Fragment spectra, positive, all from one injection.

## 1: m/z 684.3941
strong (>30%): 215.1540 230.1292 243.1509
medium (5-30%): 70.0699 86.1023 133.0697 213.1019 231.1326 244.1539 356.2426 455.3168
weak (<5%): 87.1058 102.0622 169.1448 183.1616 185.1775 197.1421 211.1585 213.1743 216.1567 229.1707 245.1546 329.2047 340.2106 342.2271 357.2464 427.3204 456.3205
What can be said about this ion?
C31H54N7O10+; most likely C31H53N7O10 as [M+H]+. No structure assigned. Class: Carboxylic acids and derivatives. This scan alone may not settle the call. (p = 0.91). It comes off at 4.3 min.
Annotated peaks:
  213.1019 = C13H13N2O+
  215.1540 = C14H19N2+
  230.1292 = C13H16N3O+
  356.2426 = C19H34NO5+

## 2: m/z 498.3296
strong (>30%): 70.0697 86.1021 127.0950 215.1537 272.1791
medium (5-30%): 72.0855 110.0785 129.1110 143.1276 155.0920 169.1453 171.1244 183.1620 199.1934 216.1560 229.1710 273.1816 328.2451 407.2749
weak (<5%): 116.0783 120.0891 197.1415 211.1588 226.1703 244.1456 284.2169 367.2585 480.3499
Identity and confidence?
Composition C24H44N5O6+; not identified further. This scan alone may not settle the call. It comes off at 4.3 min.

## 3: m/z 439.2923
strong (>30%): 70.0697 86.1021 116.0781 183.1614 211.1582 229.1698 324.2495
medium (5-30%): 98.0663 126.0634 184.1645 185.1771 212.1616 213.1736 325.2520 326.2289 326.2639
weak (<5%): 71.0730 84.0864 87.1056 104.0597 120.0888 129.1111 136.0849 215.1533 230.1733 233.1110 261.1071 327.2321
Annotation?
Composition C22H39N4O5+; not identified further. This scan alone may not settle the call. It comes off at 4.3 min.

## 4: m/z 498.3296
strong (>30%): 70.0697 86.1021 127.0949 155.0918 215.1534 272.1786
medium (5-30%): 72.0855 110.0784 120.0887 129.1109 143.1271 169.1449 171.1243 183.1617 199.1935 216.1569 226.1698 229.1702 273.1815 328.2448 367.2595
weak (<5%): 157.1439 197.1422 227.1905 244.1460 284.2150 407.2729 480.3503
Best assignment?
Composition C24H44N5O6+; not identified further. This scan alone may not settle the call. It comes off at 4.3 min.

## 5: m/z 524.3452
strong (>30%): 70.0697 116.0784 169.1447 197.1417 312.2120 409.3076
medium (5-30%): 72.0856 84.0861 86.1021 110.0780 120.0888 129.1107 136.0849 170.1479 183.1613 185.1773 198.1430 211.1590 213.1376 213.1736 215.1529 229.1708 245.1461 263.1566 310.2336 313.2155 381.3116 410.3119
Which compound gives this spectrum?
[M+H]+ of C26H45N5O6; a weak lead is CC(C)CC(NC(=O)C(N)C(C)C)C(=O)N1CCCC1C(=O)NC(C(=O)N1CCCC1C(=O)O)C(C)C or something close to it. Class: Polypeptides. This scan alone may not settle the call. (p = 0.53). It comes off at 4.3 min.
Ranked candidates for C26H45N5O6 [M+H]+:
  CC(C)CC(NC(=O)C(N)C(C)C)C(=O)N1CCCC1C(=O)NC(C(=O)N1CCCC1C(=O)O)C(C)C (0.53)
  CCC(C)C(NC(=O)C(N)C(C)C)C(=O)N1CCCC1C(=O)NC(C(=O)N1CCCC1C(=O)O)C(C)C (in silico) (0.03)
  not listed (0.44)
Annotated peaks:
  169.1447 = C8H17N4+
  213.1376 = C14H17N2+
  310.2336 = C13H32N3O5+
  312.2120 = C12H30N3O6+
  381.3116 = C22H41N2O3+

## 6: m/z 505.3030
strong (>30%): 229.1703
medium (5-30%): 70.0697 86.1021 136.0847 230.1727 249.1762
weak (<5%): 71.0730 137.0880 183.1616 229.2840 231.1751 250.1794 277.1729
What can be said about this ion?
[M+H]+ of C26H40N4O6; a weak lead is CCC(C)C(NC(=O)C1CCCN1C(=O)C(NC(=O)C(N)Cc1ccc(O)cc1)C(C)CC)C(=O)O or something close to it. This scan alone may not settle the call. (p = 0.52). It comes off at 4.4 min.
Annotated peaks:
  229.1703 = C15H21N2+

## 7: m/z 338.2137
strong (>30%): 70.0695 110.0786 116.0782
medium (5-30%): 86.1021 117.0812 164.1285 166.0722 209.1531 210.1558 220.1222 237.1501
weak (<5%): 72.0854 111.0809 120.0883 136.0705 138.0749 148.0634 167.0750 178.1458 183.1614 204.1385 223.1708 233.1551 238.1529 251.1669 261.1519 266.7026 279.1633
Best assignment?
No confident formula. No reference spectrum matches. It comes off at 4.4 min.

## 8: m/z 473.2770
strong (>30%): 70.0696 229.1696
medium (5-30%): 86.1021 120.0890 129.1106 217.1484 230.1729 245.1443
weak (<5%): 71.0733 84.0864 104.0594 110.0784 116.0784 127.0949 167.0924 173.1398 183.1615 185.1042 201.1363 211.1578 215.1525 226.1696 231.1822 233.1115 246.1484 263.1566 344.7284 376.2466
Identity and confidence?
C25H37N4O5+; most likely C25H36N4O5 as [M+H]+. No structure assigned. Class: Polypeptides. This scan alone may not settle the call. (p = 0.88). It comes off at 4.4 min.
Ranked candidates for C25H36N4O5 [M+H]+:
  CCC(C)C(NC(=O)C1CCCN1C(=O)C(Cc1ccccc1)NC(=O)C1CCCN1)C(=O)O (in silico) (0.13)
  CC(C)CC(NC(=O)C1CCCN1C(=O)C(Cc1ccccc1)NC(=O)C1CCCN1)C(=O)O (in silico) (0.04)
  not listed (0.83)
Annotated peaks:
  229.1696 = C15H21N2+

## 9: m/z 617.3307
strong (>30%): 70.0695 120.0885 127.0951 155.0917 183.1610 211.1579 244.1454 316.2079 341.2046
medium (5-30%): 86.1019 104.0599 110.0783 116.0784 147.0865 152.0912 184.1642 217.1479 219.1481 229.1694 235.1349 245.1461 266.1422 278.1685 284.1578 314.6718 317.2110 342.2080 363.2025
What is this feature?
C30H45N6O8+; most likely C30H44N6O8 as [M+H]+. No structure assigned. Class: Polypeptides. This scan alone may not settle the call. (p = 0.93). It comes off at 4.4 min.
Ranked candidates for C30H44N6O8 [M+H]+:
  CC(C)CC(NC(=O)C1CCCN1C(=O)C(Cc1ccccc1)NC(=O)C1CCCN1C(=O)CN)C(=O)NC(CO)C(=O)O (in silico) (0.07)
  CCC(C)C(NC(=O)C1CCCN1C(=O)C(Cc1ccccc1)NC(=O)C1CCCN1C(=O)CN)C(=O)NC(CO)C(=O)O (in silico) (0.07)
  not listed (0.86)
Annotated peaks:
  152.0912 = C5H14NO4+
  155.0917 = C6H11N4O+
  183.1610 = C9H19N4+
  229.1694 = C15H21N2+
  244.1454 = C16H20O2+•
  363.2025 = C18H27N4O4+

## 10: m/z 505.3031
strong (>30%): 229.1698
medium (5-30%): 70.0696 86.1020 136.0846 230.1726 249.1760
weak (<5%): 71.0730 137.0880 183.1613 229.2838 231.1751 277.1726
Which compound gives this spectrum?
[M+H]+ of C26H40N4O6; a weak lead is CCC(C)C(NC(=O)C1CCCN1C(=O)C(NC(=O)C(N)Cc1ccc(O)cc1)C(C)CC)C(=O)O or something close to it. This scan alone may not settle the call. (p = 0.52). It comes off at 4.4 min.
Annotated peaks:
  229.1698 = C15H21N2+

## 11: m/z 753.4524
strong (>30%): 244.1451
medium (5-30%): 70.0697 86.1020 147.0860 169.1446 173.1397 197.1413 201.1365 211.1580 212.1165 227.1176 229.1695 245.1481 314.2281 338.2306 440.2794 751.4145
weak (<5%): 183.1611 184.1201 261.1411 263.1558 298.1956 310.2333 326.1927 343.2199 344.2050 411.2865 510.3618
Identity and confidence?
By mass alone: 173.1397 C7H17N4O+, 169.1446 C8H17N4+. No confident formula. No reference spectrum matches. It comes off at 4.4 min.

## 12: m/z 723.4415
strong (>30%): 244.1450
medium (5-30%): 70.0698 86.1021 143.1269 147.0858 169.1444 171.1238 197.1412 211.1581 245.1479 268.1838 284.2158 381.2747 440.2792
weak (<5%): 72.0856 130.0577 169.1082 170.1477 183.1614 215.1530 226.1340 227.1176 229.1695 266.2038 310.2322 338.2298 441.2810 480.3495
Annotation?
By mass alone: 171.1238 C7H15N4O+, 169.1444 C8H17N4+. No confident formula. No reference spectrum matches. It comes off at 4.4 min.

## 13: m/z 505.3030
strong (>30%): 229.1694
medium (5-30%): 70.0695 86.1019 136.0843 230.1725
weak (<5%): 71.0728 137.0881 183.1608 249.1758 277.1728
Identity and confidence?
[M+H]+ of C26H40N4O6; a weak lead is CCC(C)C(NC(=O)C1CCCN1C(=O)C(NC(=O)C(N)Cc1ccc(O)cc1)C(C)CC)C(=O)O or something close to it. This scan alone may not settle the call. (p = 0.52). It comes off at 4.4 min.
Annotated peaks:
  229.1694 = C15H21N2+

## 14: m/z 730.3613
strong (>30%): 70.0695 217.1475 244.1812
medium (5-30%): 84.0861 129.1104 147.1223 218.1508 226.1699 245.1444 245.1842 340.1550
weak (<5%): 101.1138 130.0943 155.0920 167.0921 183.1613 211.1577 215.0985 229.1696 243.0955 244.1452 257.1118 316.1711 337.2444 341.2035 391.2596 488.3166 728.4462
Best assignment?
C35H52N7O8S+; most likely C35H51N7O8S as [M+H]+. No structure assigned. This scan alone may not settle the call. (p = 0.81). It comes off at 4.4 min.
Annotated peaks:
  217.1475 = C9H21N4S+
  244.1812 = C15H22N3+

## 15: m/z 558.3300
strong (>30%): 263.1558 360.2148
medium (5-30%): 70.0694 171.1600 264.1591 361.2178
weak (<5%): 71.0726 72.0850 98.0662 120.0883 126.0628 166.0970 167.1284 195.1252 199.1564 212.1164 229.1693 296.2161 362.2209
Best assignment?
Likely CC(C)C(N)C(=O)NC(C(=O)N1CCCC1C(=O)N1CCCC1C(=O)NC(Cc1ccccc1)C(=O)O)C(C)C or a close isomer (C29H43N5O6, [M+H]+). Class: Polypeptides. This scan alone may not settle the call. (p = 0.74). It comes off at 4.4 min.
Ranked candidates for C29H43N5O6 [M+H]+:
  CC(C)C(N)C(=O)NC(C(=O)N1CCCC1C(=O)N1CCCC1C(=O)NC(Cc1ccccc1)C(=O)O)C(C)C (0.74)
  not listed (0.26)
Annotated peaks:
  171.1600 = C8H19N4+
  360.2148 = C19H28N4O3+•

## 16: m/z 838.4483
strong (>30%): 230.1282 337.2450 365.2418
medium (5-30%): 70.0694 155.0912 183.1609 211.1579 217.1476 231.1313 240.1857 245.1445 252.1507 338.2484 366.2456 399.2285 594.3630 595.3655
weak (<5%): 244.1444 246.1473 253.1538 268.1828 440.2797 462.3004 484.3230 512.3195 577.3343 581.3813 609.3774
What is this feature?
C41H60N9O10+; most likely C41H59N9O10 as [M+H]+. No structure assigned. This scan alone may not settle the call. (p = 0.82). It comes off at 4.4 min.
Ranked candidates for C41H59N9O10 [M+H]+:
  CCC(C)C(NC(=O)C1CCCN1C(=O)CNC(=O)C1CCCN1C(=O)C(Cc1ccccc1)NC(=O)C1CCCN1)C(=O)N1CCCC1C(=O)NC(CC(N)=O)C(=O)O (0.35)
  CC(C)CC(NC(=O)C1CCCN1C(=O)CNC(=O)C1CCCN1C(=O)C(Cc1ccccc1)NC(=O)C1CCCN1)C(=O)N1CCCC1C(=O)NC(CC(N)=O)C(=O)O (in silico) (0.03)
  not listed (0.62)
Annotated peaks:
  183.1609 = C9H19N4+
  230.1282 = C13H16N3O+
  244.1444 = C14H18N3O+
  252.1507 = C18H20O+•
  512.3195 = C23H42N7O6+
  577.3343 = C28H45N6O7+

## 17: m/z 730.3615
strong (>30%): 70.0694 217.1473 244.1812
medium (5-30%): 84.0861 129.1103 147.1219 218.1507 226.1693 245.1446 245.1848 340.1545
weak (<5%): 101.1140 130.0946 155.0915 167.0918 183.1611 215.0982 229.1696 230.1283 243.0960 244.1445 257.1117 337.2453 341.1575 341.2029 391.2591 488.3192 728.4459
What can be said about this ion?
C35H52N7O8S+; most likely C35H51N7O8S as [M+H]+. No structure assigned. Class: Carboxylic acids and derivatives. This scan alone may not settle the call. (p = 0.89). It comes off at 4.4 min.
Annotated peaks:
  217.1473 = C9H21N4S+
  244.1812 = C15H22N3+

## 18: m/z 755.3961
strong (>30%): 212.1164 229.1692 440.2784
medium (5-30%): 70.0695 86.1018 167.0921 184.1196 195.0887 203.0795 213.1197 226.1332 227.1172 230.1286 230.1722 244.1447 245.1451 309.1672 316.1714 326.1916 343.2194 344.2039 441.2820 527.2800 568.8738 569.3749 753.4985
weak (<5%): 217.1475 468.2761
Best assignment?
C33H55N8O12+; most likely C33H54N8O12 as [M+H]+. No structure assigned. This scan alone may not settle the call. (p = 0.76). It comes off at 4.4 min.
Annotated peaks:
  184.1196 = C7H14N5O+
  226.1332 = C14H16N3+
  227.1172 = C14H15N2O+
  229.1692 = C15H21N2+
  230.1286 = C13H16N3O+
  244.1447 = C14H18N3O+
  309.1672 = C13H21N6O3+
  316.1714 = C10H26N3O8+
  326.1916 = C12H28N3O7+
  344.2039 = C13H26N7O4+
  440.2784 = C27H38NO4+
  468.2761 = C17H38N7O8+
  527.2800 = C22H43N2O12+

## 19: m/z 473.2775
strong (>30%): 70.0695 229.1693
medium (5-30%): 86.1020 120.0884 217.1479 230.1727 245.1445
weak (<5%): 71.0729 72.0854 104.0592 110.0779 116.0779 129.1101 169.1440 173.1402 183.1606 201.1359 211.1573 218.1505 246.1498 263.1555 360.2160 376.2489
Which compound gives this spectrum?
C25H37N4O5+; most likely C25H36N4O5 as [M+H]+. No structure assigned. Class: Polypeptides. This scan alone may not settle the call. (p = 0.86). It comes off at 4.4 min.
Ranked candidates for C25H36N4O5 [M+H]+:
  CCC(C)C(NC(=O)C1CCCN1C(=O)C(Cc1ccccc1)NC(=O)C1CCCN1)C(=O)O (in silico) (0.13)
  CC(C)CC(NC(=O)C1CCCN1C(=O)C(Cc1ccccc1)NC(=O)C1CCCN1)C(=O)O (in silico) (0.04)
  not listed (0.83)
Annotated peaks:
  183.1606 = C9H19N4+
  229.1693 = C15H21N2+

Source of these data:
Source: Burkholderia
Acquired on: impact
Preparation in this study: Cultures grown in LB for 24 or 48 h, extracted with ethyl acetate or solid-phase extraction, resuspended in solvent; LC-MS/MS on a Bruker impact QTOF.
Sample metadata: strain: Burkholderia cenocepacia J2315; medium: LB; extract: solid-phase extraction; genotype: hmgA variant
Data set: Burkholderia trimethoprim LB
Tags: Burkholderia, Trimethoprim
